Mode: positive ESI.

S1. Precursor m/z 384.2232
101.0600 72 C5H9O2+
117.0548 999 C5H9O3+
161.0814 92 C7H13O4+
239.1035 133
253.1204 82
303.1241 76
321.1341 108
331.1174 92
331.1548 84
349.1294 191
349.1660 76
366.1566 68
367.1376 123
384.2220 991 C16H34NO9+ precursor
Call: C16H34NO9+; most likely C16H30O9 as [M+NH4]+. No structure assigned. RT = 4.8 min

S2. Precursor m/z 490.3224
87.0443 95 C4H7O2+
89.0599 868 C4H9O2+
103.0755 999 C5H11O2+ (*CCOCCOC)
133.0861 627 C6H13O3+
147.1018 391 C7H15O3+ (*CCOCCOCCOC)
167.0705 52 C9H11O3+
177.1124 206 C8H17O4+
201.0913 54 C13H13O2+
377.1249 58
395.1336 45
409.1512 52
437.1431 62
447.3477 54
473.2979 147
Call: [M+NH4]+ of C21H44O11, probably COCCOCCOCCOCCOCCOCCOCCOCCOCCOCCO. RT = 4.6 min.
Ranked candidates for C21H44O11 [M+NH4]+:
- COCCOCCOCCOCCOCCOCCOCCOCCOCCOCCO: 73%
- none of these: 27%

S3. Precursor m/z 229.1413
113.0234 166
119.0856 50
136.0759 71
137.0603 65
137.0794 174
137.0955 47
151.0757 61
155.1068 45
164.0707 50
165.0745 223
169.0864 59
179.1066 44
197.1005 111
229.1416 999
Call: Composition C10H22NaO4+; not identified further. This ion alone may not settle the call. RT = 4.7 min

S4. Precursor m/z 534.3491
87.0445 136 C4H7O2+
89.0599 855 C4H9O2+
95.0496 38
103.0755 999 C5H11O2+ (*CCOCCOC)
109.0654 88 C7H9O+
133.0861 699 C6H13O3+
140.1074 78
141.0556 44 C7H9O3+
147.0807 39
147.1019 323 C7H15O3+ (*CCOCCOCCOC)
164.0712 41 C9H10NO2+
177.1122 208 C8H17O4+
447.3483 47
517.3237 109 C23H49O12+ loss of NH3
Call: [M+NH4]+ of C23H48O12, probably COCCOCCOCCOCCOCCOCCOCCOCCOCCOCCOCCO. RT = 4.8 min.
Ranked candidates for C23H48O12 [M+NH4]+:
- COCCOCCOCCOCCOCCOCCOCCOCCOCCOCCOCCO: 75%
- none of these: 25%

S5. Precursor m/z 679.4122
87.0442 172 C4H7O2+
89.0599 999 C4H9O2+ (*CCOCCO)
117.0914 30
131.0706 52 C6H11O3+
133.0860 537 C6H13O3+ (*CCOCCOCCO)
175.0972 10
177.1123 117 C8H17O4+ (*CCOCCOCCOCCO)
243.1136 12
447.3466 44
Call: [M+H]+ of C30H62O16, probably HO-PEG15-OH, OCCOCCOCCOCCOCCOCCOCCOCCOCCOCCOCCOCCOCCOCCOCCO. Likely class: Organooxygen compounds. RT = 4.9 min.
Ranked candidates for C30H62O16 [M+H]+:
- HO-PEG15-OH, OCCOCCOCCOCCOCCOCCOCCOCCOCCOCCOCCOCCOCCOCCOCCO: 86%
- none of these: 14%

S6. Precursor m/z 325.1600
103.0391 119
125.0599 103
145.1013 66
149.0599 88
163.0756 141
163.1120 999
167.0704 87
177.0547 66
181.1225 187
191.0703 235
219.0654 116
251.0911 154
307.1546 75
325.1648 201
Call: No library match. Tentative formulas, best first: C12H25N2O8+ (79% of fragment height). By mass alone: 167.0704 C9H11O3+, 163.1120 C11H15O+, 125.0599 C7H9O2+, 103.0391 C4H7O3+. RT = 4.7 min

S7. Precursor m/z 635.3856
87.0443 163 C4H7O2+
89.0599 999 C4H9O2+ (*CCOCCO)
117.0913 23
131.0706 39
133.0861 538 C6H13O3+ (*CCOCCOCCO)
175.0967 22
177.1124 122 C8H17O4+ (*CCOCCOCCOCCO)
221.1389 15
447.3461 23
Call: [M+H]+ of C28H58O15, probably HO-PEG14-OH, OCCOCCOCCOCCOCCOCCOCCOCCOCCOCCOCCOCCOCCOCCO. Likely class: Organooxygen compounds. RT = 4.7 min.
Ranked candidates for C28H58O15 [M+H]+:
- HO-PEG14-OH, OCCOCCOCCOCCOCCOCCOCCOCCOCCOCCOCCOCCOCCOCCO: 83%
- none of these: 17%

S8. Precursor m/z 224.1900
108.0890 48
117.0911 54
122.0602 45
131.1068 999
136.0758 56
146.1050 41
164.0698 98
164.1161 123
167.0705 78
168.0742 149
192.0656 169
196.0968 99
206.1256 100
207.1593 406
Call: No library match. No confident formula. RT = 4.7 min

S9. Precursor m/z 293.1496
84.0445 195 C4H6NO+
105.0699 748 C8H9+ (*CCc1ccccc1)
122.0964 675 C8H12N+ (*NCCc1ccccc1)
130.0499 632 C5H8NO3+ (*CC(NC(C)=O)C(=O)O)
172.0605 99 C7H10NO4+ (*C(=O)CCC(NC(C)=O)C(=O)O)
187.1232 134 C12H15N2+
188.1070 999 C12H14NO+
205.1337 270 C12H17N2O+ loss of C3H4O3
233.1287 298 C13H17N2O2+ loss of C2H4O2
234.1125 167 C13H16NO3+ (*C(CCC(=O)NCCc1ccccc1)C(=O)O)
247.1443 133 C14H19N2O2+ loss of CH2O2
251.1390 132 C13H19N2O3+ loss of C2H2O
275.1389 77 C15H19N2O3+ loss of H2O
293.1493 110 C15H21N2O4+ precursor
Call: [M+H]+ of C15H20N2O4, probably 2-acetamido-5-oxo-5-(2-phenylethylamino)pentanoic acid, CC(=O)NC(CCC(=O)NCCc1ccccc1)C(=O)O. Likely class: Carboxylic acids and derivatives. RT = 4.8 min.
Ranked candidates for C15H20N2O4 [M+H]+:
- 2-acetamido-5-oxo-5-(2-phenylethylamino)pentanoic acid, CC(=O)NC(CCC(=O)NCCc1ccccc1)C(=O)O: 70%
- none of these: 30%

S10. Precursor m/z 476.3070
87.0442 999 C4H7O2+
89.0598 202 C4H9O2+ (*CCOCCO)
95.0492 50 C6H7O+
113.0598 169 C6H9O2+
117.0911 31
131.0704 164 C6H11O3+
133.0860 119 C6H13O3+ (*CCOCCOCCO)
157.0862 36
175.0967 54 C8H15O4+
177.1124 35
201.1123 30
219.1230 59 C10H19O5+
395.2280 45 C18H35O9+ loss of C2H11NO2
447.3471 18
Call: [M+NH4]+ of C20H42O11, probably decaethylene glycol, OCCOCCOCCOCCOCCOCCOCCOCCOCCOCCO. RT = 4.7 min.
Ranked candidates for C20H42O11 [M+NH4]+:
- decaethylene glycol, OCCOCCOCCOCCOCCOCCOCCOCCOCCOCCO: 73%
- COC(COCCOCCOCCOCCOCCOCCOCCOCCO)OC: 3%
- none of these: 24%

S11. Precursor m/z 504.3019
87.0442 44 C4H7O2+
89.0599 370 C4H9O2+ (*CCOCCO)
117.0547 999 C5H9O3+
117.0908 11
131.0704 16
133.0861 257 C6H13O3+ (*CCOCCOCCO)
161.0811 118 C7H13O4+
177.1124 74 C8H17O4+ (*CCOCCOCCOCCO)
221.1382 12
249.1338 17
487.2733 43
504.2990 11 C21H46NO12+ precursor
Call: [M+NH4]+ of C21H42O12, probably COC(=O)COCCOCCOCCOCCOCCOCCOCCOCCOCCO. RT = 4.8 min.
Ranked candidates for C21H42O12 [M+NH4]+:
- COC(=O)COCCOCCOCCOCCOCCOCCOCCOCCOCCO: 78%
- none of these: 22%

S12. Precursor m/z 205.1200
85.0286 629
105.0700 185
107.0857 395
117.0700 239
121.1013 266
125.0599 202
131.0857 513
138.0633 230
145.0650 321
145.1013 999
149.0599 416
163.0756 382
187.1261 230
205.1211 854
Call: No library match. No confident formula. By mass alone: 125.0599 C7H9O2+, 121.1013 C9H13+, 107.0857 C8H11+, 85.0286 C4H5O2+. RT = 4.6 min

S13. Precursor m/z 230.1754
84.0809 19
95.0856 16
112.1122 280 C7H14N+
130.1228 318 C7H16NO+ (*N1CCCCC1CCO)
174.1127 999 C8H16NO3+ (*OC(=O)N1CCCCC1CCO)
230.1753 394 C12H24NO3+ precursor
Call: [M+H]+ of C12H23NO3, probably Icaridin, CCC(C)OC(=O)N1CCCCC1CCO. RT = 4.8 min.
Ranked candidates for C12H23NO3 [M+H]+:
- Icaridin, CCC(C)OC(=O)N1CCCCC1CCO: 81%
- none of these: 19%

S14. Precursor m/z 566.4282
96.0809 95 C6H10N+
113.1074 46 C6H13N2+
114.0915 334 C6H12NO+
209.1652 288 C12H21N2O+
226.1917 74 C12H24N3O+
227.1757 34 C12H23N2O2+
228.1597 108 C12H22NO3+
322.2492 210 C18H32N3O2+
339.2759 50 C18H35N4O2+
341.2443 45 C18H33N2O4+
435.3335 174 C24H43N4O3+
453.3435 43 C24H45N4O4+
548.4177 412 C30H54N5O4+ loss of H2O
566.4285 999 C30H56N5O5+ precursor
Call: [M+H]+ of C30H55N5O5; best candidate, uncertain: O=C1CCCCCNC(=O)CCCCCNC(=O)CCCCCNC(=O)CCCCCNC(=O)CCCCCN1. RT = 4.8 min.
Ranked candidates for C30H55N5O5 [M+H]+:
- O=C1CCCCCNC(=O)CCCCCNC(=O)CCCCCNC(=O)CCCCCNC(=O)CCCCCN1: 58%
- none of these: 42%

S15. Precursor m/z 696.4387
87.0442 162 C4H7O2+
89.0599 999 C4H9O2+ (*CCOCCO)
117.0911 23
131.0705 49 C6H11O3+
133.0861 627 C6H13O3+ (*CCOCCOCCO)
175.0967 31
177.1124 173 C8H17O4+ (*CCOCCOCCOCCO)
221.1387 30
265.1648 10
679.4131 26
Call: [M+NH4]+ of C30H62O16, probably HO-PEG15-OH, OCCOCCOCCOCCOCCOCCOCCOCCOCCOCCOCCOCCOCCOCCOCCO. RT = 4.9 min.
Ranked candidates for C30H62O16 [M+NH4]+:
- HO-PEG15-OH, OCCOCCOCCOCCOCCOCCOCCOCCOCCOCCOCCOCCOCCOCCOCCO: 89%
- none of these: 11%

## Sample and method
Source given for the study: environmental samples
MS platform: Q Exactive
Setting: coral reef, Moorea
Material: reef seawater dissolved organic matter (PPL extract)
Extract: solid-phase extraction (PPL)
Title: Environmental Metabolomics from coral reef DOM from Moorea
